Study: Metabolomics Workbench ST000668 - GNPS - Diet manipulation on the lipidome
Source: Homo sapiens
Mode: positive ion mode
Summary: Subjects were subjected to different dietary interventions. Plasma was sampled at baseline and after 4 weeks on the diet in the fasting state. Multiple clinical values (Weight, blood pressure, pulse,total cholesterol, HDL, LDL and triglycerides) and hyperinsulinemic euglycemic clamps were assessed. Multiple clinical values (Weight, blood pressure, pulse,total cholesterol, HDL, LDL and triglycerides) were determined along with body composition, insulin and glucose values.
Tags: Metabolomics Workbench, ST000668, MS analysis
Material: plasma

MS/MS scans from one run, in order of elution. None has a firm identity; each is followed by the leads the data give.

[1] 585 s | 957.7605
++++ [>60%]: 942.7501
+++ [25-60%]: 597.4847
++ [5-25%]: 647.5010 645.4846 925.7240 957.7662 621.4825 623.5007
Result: Ion formula probably C61H101N2O6+. Another ion of the same compound would help confirm this.

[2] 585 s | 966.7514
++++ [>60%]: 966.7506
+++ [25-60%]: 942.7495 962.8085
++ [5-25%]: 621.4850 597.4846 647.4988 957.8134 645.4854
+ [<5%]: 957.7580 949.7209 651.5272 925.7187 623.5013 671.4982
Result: Ion formula probably C63H100NO6+.

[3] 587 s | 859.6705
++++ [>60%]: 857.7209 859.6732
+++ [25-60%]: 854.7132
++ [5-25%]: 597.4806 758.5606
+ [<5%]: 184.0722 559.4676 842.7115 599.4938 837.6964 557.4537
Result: The ion is C54H92NaO6+. Another ion of the same compound would help confirm this. Some main peaks are unassigned, so the spectrum may be mixed.

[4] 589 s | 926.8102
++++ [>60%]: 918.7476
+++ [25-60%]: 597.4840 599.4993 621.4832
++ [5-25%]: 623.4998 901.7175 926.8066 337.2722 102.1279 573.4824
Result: The ion is C59H108NO6+. A better scan would help confirm this. Some main peaks are unassigned, so the spectrum may be mixed.

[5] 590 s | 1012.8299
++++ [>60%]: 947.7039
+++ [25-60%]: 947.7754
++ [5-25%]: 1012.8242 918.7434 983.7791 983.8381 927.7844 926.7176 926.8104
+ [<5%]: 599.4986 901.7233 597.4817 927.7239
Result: Ion formula probably C66H110NO6+. Some main peaks are unassigned, so the spectrum may be mixed.

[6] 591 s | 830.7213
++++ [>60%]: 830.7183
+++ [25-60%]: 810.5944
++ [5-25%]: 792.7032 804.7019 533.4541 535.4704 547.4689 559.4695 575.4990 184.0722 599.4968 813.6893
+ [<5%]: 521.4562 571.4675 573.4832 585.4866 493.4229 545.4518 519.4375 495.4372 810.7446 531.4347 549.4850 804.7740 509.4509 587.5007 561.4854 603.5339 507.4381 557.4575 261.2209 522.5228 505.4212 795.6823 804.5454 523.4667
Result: Ion formula probably C52H96NO6+. Likely class: Glycerolipids.
Peak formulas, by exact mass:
184.0722: C9H12O4+•
261.2209: C18H29O+
493.4229: C31H57O4+
495.4372: C31H59O4+
507.4381: C32H59O4+
519.4375: C33H59O4+
521.4562: C33H61O4+
522.5228: C34H68NO2+
533.4541: C34H61O4+
535.4704: C34H63O4+
545.4518: C35H61O4+
547.4689: C35H63O4+
549.4850: C35H65O4+
557.4575: C36H61O4+
559.4695: C36H63O4+
561.4854: C36H65O4+
571.4675: C37H63O4+
573.4832: C37H65O4+
575.4990: C37H67O4+
585.4866: C38H65O4+
587.5007: C38H67O4+
603.5339: C39H71O4+
792.7032: C49H94NO6+ (C3H2 lost)
804.7019: C50H94NO6+ (C2H2 lost)
813.6893: C52H93O6+ (NH3 lost)
830.7183: C52H96NO6+ precursor

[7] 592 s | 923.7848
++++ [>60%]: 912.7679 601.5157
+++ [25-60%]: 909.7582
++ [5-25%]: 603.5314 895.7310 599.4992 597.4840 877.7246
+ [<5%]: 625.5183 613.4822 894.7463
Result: Ion formula probably C59H104NO6+. What was isolated is the M+1 isotope of that ion.

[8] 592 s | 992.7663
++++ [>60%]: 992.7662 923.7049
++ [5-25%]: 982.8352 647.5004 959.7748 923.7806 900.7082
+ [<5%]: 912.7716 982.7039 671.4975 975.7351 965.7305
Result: Ion formula probably C65H102NO6+. Likely class: Glycerolipids.
Peak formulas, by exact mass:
647.5004: C43H67O4+
671.4975: C45H67O4+
900.7082: C58H94NO6+ (C7H8 lost)
923.7049: C61H95O6+ (C4H7N lost)
975.7351: C65H99O6+ (NH3 lost)
992.7662: C65H102NO6+ precursor

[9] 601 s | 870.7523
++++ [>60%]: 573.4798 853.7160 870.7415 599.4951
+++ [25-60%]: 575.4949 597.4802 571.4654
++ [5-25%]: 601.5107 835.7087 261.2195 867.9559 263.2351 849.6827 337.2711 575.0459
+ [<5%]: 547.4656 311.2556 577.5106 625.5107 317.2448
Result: The ion is C55H100NO6+. A better scan would help confirm this.

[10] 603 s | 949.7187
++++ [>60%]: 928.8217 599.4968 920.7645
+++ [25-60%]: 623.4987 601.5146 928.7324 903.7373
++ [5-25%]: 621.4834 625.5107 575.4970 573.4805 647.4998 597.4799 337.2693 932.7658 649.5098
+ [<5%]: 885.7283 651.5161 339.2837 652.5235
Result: The ion is C61H98NaO6+. Another ion of the same compound would help confirm this.

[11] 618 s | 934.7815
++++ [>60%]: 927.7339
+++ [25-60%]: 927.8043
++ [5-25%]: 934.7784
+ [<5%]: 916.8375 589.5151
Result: Ion formula probably C60H104NO6+. Some main peaks are unassigned, so the spectrum may be mixed.

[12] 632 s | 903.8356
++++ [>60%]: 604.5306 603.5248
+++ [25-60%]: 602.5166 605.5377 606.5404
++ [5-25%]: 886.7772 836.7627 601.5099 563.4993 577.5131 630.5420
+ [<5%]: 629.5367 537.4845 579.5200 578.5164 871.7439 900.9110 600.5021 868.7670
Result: Ion formula probably C58H111O6+. Another ion of the same compound would help confirm this.

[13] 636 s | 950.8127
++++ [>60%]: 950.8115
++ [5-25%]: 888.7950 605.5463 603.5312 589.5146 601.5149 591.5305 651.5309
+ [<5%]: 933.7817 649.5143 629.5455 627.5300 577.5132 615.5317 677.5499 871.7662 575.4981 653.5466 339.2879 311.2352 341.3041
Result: The ion is C61H108NO6+. Likely class: Glycerolipids.
Peak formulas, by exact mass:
339.2879: C21H39O3+
575.4981: C37H67O4+
589.5146: C38H69O4+
591.5305: C38H71O4+
601.5149: C39H69O4+
603.5312: C39H71O4+
605.5463: C39H73O4+
615.5317: C40H71O4+
627.5300: C41H71O4+
629.5455: C41H73O4+
649.5143: C43H69O4+
651.5309: C43H71O4+
653.5466: C43H73O4+
677.5499: C45H73O4+
933.7817: C61H105O6+ (NH3 lost)
950.8115: C61H108NO6+ precursor

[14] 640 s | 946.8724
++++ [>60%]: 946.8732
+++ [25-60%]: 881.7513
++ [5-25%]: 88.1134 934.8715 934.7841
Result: Ion formula probably C60H116NO6+. A better scan would help confirm this.

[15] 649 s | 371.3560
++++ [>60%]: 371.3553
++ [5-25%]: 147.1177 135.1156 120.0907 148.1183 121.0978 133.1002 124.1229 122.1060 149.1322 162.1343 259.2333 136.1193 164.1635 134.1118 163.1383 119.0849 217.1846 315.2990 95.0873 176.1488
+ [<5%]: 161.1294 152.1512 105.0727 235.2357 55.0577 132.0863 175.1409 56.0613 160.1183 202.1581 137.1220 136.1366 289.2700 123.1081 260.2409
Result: Low-mass fragments fit 149.1322 C11H17+, 133.1002 C10H13+, 119.0849 C9H11+.

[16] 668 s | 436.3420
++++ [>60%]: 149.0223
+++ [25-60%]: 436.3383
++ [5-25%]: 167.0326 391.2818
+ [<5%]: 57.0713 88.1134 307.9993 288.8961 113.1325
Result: Likely formula C26H42O4 ([M+NH4]+, ion C26H46NO4+). Likely class: Benzene and substituted derivatives. A better scan would help confirm this.
Peak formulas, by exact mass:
149.0223: C8H5O3+
167.0326: C8H7O4+
391.2818: C24H39O4+ (C2H7N lost)
436.3383: C26H46NO4+ precursor
